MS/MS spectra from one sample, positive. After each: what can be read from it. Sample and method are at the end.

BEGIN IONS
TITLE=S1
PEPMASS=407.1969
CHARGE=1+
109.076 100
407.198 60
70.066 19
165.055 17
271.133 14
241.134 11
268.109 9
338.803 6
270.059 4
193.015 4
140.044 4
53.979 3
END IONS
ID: Ranked ion formulas (unconfirmed): C24H27N2O4+ (score 0.61, explains 78%). If right, neutral C24H26N2O4, [M+H]+. Under C24H27N2O4+: assigned ions: 271.133 C17H19O3+, 241.134 C15H17N2O+, 165.055 C9H9O3+, 109.076 C6H9N2+, 70.066 C4H8N+. It comes off at 3.7 min.

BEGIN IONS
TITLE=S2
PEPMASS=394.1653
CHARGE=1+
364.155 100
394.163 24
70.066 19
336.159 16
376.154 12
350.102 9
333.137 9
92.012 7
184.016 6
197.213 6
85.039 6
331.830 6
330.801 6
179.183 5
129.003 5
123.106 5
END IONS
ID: Neutral losses: H2O to 376.154, CH2O to 364.155. By mass alone: 85.039 C3H5N2O+, 70.066 C4H8N+. Possible markers: 70.066 (proline immonium). Ranked ion formulas (unconfirmed): C15H28N3O7S+ (score 0.23, explains 81%). It comes off at 3.9 min.

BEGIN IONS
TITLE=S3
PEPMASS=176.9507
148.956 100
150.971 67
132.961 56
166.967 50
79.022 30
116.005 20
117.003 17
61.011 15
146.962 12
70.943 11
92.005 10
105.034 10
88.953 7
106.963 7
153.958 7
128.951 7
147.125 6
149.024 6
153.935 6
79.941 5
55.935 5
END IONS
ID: Ion formula probably C6H3Cl2O2+. Much of the strong signal is not assigned to this ion. It comes off at 3.8 min.

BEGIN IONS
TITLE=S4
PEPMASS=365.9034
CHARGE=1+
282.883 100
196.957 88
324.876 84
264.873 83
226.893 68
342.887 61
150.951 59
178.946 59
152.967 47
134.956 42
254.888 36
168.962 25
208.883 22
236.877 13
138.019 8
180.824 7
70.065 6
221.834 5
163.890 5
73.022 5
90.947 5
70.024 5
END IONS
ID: Likely inorganic or metal-containing ion. It comes off at 3.8 min.

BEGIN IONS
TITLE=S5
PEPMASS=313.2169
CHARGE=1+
313.216 100 precursor
159.117 28 C12H15+ (C9H14O2 lost)
85.065 10 C5H9O+
97.065 7 C6H9O+
175.112 6 C12H15O+ (C9H14O lost)
225.886 5
95.086 4 C7H11+
266.911 4
295.206 4 C21H27O+ (H2O lost)
133.101 4 C10H13+ (C11H16O2 lost)
177.128 3 C12H17O+ (C9H12O lost)
255.174 3 C18H23O+ (C3H6O lost)
161.096 3 C11H13O+ (C10H16O lost)
290.913 3
149.096 3 C10H13O+ (C11H16O lost)
173.096 3 C12H13O+ (C9H16O lost)
84.960 3
137.096 2 C9H13O+ (C12H16O lost)
105.070 2 C8H9+
209.892 2
147.081 2 C10H11O+ (C11H18O lost)
248.902 2
END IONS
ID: Ion formula probably C21H29O2+. It comes off at 3.9 min.

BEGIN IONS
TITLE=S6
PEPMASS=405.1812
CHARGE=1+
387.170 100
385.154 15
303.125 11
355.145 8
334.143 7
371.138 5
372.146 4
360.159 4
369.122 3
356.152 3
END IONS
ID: Neutral losses: H2O to 387.170. Ranked ion formulas (unconfirmed): C24H25N2O4+ (score 0.66, explains 88%). If right, neutral C24H24N2O4, [M+H]+. Under C24H25N2O4+: main product ions: 387.170 C24H23N2O3+, 371.138 C23H19N2O3+, 360.159 C23H22NO3+, 355.145 C23H19N2O2+, 334.143 C21H20NO3+. It comes off at 3.5 min.

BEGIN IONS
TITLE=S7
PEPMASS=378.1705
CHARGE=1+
378.170 100 precursor
320.128 18 C20H18NO3+ (C3H6O lost)
360.160 13 C23H22NO3+ (H2O lost)
321.136 9
376.154 7
303.126 5
334.144 5 C21H20NO3+ (C2H4O lost)
281.117 4 C18H17O3+ (C5H7NO lost)
306.113 3 C19H16NO3+ (C4H8O lost)
344.129 2 C22H18NO3+ (CH6O lost)
322.144 2 C20H20NO3+ (C3H4O lost)
362.137 2 C22H20NO4+ (CH4 lost)
319.130 2 C21H19O3+ (C2H5NO lost)
291.125 2
346.144 2 C22H20NO3+ (CH4O lost)
360.121 1
295.133 1 C19H19O3+ (C4H5NO lost)
363.146 1
333.147 1 C22H21O3+ (CH3NO lost)
358.142 1
84.045 1 C4H6NO+
302.129 1
END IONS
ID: Likely formula C23H23NO4 ([M+H]+, ion C23H24NO4+). It comes off at 3.5 min.

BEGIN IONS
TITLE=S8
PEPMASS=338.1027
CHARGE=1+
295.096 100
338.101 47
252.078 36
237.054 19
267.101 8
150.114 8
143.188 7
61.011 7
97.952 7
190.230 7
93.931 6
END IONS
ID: Neutral losses: HNCO to 295.096. Ranked ion formulas (unconfirmed): C19H16NO5+ (score 0.69, explains 67%); C11H20N3O7S+ (score 0.09, explains 73%). Under C19H16NO5+: main product ions: 295.096 C18H15O4+, 267.101 C17H15O3+, 237.054 C15H9O3+. It comes off at 3.6 min.

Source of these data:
Mass spectrometer: LTQ Orbitrap
Preparation in this study: Pure compounds analysed on an LTQ Orbitrap in positive ionisation mode.
Sample: method: LTQ Orbitrap, positive mode; run type: standard; material: pure plant-derived natural compound
Title: MSMS-Chooser-[PF021361-STds]
